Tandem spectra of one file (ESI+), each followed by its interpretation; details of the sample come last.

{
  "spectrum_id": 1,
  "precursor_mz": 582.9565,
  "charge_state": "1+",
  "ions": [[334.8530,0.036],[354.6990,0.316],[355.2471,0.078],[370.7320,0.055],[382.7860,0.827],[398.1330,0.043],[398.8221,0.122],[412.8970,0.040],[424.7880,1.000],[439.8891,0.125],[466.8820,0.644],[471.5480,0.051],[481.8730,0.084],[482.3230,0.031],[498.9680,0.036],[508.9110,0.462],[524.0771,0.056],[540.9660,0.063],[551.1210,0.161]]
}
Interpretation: Reads as inorganic or metal-containing ion. RT 2292 s.

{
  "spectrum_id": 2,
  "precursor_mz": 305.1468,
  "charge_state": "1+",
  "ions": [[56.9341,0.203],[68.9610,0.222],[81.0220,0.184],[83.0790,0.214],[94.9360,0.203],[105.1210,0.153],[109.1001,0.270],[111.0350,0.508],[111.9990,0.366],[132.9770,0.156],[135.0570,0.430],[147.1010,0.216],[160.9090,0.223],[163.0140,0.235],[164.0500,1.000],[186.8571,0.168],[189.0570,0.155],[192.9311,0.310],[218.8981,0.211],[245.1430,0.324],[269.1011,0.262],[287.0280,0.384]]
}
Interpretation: Tentative composition C14H22N2NaO4+. This ion alone may not settle the call. Some main peaks are unassigned, so the spectrum may be mixed. RT 2293 s.

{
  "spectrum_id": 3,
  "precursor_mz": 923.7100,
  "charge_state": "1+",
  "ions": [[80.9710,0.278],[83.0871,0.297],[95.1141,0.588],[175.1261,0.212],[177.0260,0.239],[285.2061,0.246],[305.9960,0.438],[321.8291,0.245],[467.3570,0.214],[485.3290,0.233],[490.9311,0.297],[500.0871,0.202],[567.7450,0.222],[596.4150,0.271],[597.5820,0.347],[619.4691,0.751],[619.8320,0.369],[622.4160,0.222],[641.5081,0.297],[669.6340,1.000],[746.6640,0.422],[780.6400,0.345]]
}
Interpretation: Tentative composition C59H96NaO6+. This ion alone may not settle the call. RT 2293 s.

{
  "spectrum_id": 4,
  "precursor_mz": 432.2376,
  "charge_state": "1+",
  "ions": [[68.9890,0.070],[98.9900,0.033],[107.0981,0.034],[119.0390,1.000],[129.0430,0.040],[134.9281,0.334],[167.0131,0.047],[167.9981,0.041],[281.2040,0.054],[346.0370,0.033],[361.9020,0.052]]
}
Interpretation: Tentative composition C24H34NO6+. This scan alone may not settle the call. Some main peaks are unassigned, so the spectrum may be mixed. RT 2294 s.

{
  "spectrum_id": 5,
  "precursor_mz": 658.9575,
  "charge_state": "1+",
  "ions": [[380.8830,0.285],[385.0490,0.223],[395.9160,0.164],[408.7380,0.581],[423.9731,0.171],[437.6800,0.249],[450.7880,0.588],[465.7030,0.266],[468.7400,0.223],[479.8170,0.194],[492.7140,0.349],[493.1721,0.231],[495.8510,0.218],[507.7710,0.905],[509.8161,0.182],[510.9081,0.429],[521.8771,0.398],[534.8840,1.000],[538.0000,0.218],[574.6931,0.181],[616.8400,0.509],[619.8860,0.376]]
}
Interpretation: Reads as inorganic or metal-containing ion. RT 2294 s.

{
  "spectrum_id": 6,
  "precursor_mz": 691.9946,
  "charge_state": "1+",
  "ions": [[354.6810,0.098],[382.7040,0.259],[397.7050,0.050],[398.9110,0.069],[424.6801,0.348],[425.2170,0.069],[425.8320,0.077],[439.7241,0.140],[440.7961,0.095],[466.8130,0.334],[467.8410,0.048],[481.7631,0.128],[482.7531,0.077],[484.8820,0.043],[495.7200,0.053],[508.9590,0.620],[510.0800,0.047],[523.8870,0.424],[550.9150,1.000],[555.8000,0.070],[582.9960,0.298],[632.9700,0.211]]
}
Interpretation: Reads as inorganic or metal-containing ion. RT 2295 s.

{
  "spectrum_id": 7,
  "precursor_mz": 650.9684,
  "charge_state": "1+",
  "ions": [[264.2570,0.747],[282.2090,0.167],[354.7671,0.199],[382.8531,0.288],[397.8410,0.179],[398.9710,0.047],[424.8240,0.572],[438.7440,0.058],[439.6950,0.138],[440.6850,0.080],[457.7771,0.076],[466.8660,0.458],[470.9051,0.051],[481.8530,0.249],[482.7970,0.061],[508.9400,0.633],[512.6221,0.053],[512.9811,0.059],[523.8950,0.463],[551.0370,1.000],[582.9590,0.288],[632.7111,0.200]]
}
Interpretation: Reads as inorganic or metal-containing ion. RT 2296 s.

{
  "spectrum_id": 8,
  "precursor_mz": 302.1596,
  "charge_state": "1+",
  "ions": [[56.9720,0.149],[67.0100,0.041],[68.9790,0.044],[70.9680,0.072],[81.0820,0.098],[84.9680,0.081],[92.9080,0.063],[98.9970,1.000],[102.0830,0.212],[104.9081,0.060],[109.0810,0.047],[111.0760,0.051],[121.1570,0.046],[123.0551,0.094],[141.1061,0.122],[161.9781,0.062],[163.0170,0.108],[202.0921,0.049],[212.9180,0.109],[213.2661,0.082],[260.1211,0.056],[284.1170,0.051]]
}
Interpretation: Tentative composition C14H24NO6+. This scan alone may not settle the call. Some main peaks are unassigned, so the spectrum may be mixed. RT 2296 s.

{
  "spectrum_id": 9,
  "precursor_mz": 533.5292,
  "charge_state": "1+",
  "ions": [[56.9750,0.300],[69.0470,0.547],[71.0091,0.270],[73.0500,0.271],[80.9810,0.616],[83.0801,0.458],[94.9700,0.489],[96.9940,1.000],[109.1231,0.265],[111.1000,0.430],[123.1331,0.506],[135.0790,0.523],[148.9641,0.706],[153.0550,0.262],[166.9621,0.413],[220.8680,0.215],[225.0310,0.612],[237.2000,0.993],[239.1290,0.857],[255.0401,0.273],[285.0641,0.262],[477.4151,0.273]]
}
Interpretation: Tentative composition C36H69O2+. This scan alone may not settle the call. Some main peaks are unassigned, so the spectrum may be mixed. RT 2296 s.

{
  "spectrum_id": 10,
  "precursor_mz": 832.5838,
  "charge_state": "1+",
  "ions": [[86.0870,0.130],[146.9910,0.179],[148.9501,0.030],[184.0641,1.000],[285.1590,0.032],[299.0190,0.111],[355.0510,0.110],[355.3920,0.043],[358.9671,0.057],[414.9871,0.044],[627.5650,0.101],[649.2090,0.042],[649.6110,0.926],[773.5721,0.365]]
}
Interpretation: Tentatively the lipid PC 40:7 (C48H82NO8P, [M+H]+). This scan alone may not settle the call. RT 2297 s.
Peak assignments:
- 299.0190 C11H10NO7P+•
- 355.3920 C24H51O+
- 773.5721 C46H80NO6P+•

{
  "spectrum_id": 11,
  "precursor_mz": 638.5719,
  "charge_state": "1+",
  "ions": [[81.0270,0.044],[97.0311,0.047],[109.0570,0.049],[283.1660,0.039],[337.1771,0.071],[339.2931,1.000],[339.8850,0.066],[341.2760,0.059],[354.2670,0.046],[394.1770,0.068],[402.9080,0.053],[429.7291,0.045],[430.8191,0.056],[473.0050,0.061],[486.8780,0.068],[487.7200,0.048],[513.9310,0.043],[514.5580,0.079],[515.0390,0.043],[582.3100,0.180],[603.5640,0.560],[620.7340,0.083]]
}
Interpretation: Tentative composition C39H76NO5+. RT 2297 s.

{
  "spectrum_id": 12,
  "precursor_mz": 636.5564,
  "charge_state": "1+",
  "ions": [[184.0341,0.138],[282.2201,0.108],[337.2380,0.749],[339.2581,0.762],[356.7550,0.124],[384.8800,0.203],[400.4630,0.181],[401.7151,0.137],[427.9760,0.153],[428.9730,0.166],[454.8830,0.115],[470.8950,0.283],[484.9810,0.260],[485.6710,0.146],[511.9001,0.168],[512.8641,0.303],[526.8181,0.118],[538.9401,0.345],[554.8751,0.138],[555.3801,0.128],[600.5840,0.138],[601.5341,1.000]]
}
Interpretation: Tentative composition C39H74NO5+. Some main peaks are unassigned, so the spectrum may be mixed. RT 2298 s.

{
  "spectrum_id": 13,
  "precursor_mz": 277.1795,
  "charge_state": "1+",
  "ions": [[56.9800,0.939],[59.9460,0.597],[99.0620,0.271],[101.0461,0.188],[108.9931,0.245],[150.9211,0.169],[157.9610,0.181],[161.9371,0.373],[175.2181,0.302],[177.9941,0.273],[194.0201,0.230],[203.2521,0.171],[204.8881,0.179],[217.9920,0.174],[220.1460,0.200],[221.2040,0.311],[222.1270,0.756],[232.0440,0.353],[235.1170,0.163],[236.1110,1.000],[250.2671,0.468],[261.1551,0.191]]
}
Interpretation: Tentative composition C17H25O3+. This ion alone may not settle the call. Some main peaks are unassigned, so the spectrum may be mixed. RT 2298 s.

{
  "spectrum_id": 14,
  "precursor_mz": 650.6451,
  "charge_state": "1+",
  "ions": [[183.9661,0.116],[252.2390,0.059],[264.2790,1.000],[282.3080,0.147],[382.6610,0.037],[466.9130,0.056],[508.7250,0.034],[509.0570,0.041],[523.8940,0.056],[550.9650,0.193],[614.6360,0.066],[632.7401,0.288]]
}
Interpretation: Tentative composition C42H84NO3+. RT 2298 s.

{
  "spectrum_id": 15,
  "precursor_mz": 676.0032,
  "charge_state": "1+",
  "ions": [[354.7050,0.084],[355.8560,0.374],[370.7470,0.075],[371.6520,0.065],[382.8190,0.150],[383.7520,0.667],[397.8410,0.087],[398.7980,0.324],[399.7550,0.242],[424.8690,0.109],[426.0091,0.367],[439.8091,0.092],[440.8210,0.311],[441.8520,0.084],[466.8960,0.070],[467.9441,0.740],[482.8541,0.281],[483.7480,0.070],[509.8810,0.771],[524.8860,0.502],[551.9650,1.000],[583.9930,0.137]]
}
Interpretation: Reads as inorganic or metal-containing ion. RT 2301 s.

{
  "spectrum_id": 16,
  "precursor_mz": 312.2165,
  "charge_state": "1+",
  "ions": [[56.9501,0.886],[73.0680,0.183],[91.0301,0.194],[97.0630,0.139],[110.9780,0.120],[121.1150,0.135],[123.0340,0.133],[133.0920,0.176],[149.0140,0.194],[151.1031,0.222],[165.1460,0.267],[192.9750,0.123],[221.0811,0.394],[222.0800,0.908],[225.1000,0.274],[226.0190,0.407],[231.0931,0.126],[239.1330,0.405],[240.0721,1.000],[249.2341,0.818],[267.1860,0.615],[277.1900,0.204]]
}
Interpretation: Tentative composition C17H30NO4+. This ion alone may not settle the call. Some main peaks are unassigned, so the spectrum may be mixed. RT 2301 s.

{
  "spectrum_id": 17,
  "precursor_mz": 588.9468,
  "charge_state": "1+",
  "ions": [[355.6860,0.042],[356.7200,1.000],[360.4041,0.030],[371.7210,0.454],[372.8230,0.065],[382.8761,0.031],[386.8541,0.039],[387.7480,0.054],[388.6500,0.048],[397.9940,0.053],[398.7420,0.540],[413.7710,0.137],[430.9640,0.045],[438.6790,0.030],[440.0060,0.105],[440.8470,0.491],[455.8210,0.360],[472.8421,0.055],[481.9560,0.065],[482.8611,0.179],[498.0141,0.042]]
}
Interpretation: Reads as inorganic or metal-containing ion. RT 2301 s.

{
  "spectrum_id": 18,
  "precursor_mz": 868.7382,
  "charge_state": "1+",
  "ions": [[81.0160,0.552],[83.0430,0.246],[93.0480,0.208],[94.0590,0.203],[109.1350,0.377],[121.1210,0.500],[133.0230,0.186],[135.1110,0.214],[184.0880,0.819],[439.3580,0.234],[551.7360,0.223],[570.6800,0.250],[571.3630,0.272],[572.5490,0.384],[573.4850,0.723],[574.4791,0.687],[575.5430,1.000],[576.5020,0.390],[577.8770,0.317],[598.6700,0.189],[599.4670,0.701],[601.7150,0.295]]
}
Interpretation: Composition C55H98NO6+; not identified further. RT 2301 s.

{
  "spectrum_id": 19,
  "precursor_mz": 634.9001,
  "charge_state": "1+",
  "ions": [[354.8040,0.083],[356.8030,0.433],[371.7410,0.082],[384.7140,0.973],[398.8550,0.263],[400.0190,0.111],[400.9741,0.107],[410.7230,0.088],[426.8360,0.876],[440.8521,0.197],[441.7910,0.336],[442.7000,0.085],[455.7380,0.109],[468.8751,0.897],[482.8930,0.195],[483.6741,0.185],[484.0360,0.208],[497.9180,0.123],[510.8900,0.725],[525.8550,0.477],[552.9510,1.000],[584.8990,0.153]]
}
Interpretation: Reads as inorganic or metal-containing ion. RT 2301 s.

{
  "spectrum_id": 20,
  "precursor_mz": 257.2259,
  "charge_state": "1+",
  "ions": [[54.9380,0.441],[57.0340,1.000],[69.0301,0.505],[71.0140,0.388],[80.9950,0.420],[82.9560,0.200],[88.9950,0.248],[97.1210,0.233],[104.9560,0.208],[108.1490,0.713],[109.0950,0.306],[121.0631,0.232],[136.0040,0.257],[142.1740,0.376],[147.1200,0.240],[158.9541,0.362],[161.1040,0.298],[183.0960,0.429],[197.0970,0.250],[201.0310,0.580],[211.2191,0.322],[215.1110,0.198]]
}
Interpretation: Mass differences fit CH2O2 to 211.2191. RT 2301 s.

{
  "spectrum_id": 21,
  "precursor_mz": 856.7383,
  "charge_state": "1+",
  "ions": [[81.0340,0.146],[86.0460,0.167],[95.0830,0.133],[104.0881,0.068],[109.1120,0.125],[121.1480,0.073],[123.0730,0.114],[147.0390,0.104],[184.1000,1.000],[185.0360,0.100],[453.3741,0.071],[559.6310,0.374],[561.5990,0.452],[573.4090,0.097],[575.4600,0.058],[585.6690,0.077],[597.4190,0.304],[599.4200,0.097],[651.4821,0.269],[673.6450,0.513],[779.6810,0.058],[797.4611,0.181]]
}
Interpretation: Tentative composition C54H98NO6+. RT 2301 s.

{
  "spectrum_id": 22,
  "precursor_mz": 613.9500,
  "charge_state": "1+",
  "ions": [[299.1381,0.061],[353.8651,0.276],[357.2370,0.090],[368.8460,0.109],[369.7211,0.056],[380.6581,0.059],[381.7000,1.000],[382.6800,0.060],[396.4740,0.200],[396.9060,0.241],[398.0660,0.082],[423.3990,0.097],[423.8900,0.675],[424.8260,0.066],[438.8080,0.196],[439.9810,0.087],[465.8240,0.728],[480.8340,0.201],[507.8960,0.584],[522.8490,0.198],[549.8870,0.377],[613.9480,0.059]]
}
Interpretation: Reads as inorganic or metal-containing ion. RT 2301 s.

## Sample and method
Sample origin: Homo sapiens
Acquired on: Orbitrap Eclipse
Sample: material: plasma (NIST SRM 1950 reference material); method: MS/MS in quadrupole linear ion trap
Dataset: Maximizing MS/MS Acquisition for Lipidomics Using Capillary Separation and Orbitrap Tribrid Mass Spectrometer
